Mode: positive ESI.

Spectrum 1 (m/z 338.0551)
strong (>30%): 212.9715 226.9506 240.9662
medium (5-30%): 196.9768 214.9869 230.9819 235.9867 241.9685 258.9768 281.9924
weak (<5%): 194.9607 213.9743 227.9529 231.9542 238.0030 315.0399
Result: Reads as inorganic or metal-containing ion. RT = 237 s

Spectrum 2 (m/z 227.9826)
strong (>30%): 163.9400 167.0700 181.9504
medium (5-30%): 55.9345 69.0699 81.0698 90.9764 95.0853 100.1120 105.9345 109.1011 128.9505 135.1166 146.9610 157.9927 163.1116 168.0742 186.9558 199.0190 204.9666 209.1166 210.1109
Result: Probably not a sample metabolite as such: iron adduct ion, FeC6H8N2O4+. RT = 237 s

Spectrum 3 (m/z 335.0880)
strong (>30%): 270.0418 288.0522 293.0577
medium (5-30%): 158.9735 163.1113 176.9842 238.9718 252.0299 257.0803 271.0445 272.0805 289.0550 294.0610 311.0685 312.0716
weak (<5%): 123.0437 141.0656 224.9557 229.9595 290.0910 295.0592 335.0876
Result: Probably not a sample metabolite as such: calcium adduct ion, CaC11H21NO8+. RT = 238 s

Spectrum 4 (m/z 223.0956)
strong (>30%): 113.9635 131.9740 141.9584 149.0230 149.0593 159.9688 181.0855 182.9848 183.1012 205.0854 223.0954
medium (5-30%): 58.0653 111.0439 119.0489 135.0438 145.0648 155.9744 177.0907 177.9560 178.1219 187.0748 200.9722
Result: C12H15O4+; most likely C12H14O4 as [M+H]+. No structure assigned. RT = 239 s

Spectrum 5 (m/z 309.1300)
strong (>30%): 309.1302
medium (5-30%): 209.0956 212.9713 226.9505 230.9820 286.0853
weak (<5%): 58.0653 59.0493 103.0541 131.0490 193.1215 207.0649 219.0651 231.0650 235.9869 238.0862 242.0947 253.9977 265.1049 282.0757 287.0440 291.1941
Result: Composition C14H22NaO6+; not identified further. This ion alone may not settle the call. RT = 239 s

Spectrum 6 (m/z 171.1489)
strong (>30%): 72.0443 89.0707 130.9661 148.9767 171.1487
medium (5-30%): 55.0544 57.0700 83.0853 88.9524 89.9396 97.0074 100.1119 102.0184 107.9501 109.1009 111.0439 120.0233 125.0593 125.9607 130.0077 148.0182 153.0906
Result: Ion formula probably C9H19N2O+. RT = 240 s

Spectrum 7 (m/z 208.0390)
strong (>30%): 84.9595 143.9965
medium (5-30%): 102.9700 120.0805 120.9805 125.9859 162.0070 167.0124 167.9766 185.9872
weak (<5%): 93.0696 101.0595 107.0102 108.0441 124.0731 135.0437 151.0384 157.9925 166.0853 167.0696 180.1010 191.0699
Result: Probably not a sample metabolite as such: calcium adduct ion, CaC7H10N3O2+. RT = 240 s

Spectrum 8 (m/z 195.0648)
strong (>30%): 125.0230 [C6H5O3+ loss of C4H6O] 125.0594 [C7H9O2+ loss of C3H2O2] 137.0594 [C8H9O2+ loss of C2H2O2] 139.0387 [C7H7O3+ loss of C3H4O] 142.0495 153.0906 181.0854
medium (5-30%): 81.0697 [C6H9+] 83.0125 [C4H3O2+] 97.0282 [C5H5O2+ loss of C5H6O2] 100.0391 109.0645 [C7H9O+ loss of C3H2O3] 111.0802 [C7H11O+ loss of C3O3] 115.0387 [C5H7O3+ loss of C5H4O] 133.0645 [C9H9O+ loss of CH2O3] 135.0801 138.0910 139.0750 [C8H11O2+ loss of C2O2] 151.0750 [C9H11O2+ loss of CO2] 156.1015 171.1011 180.1014
Result: C10H11O4+; most likely C10H10O4 as [M+H]+. No structure assigned. RT = 241 s

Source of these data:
Acquired on: Q Exactive
Sample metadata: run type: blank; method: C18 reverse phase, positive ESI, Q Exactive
Data set: Chemical and Genetic Fungal Diversity
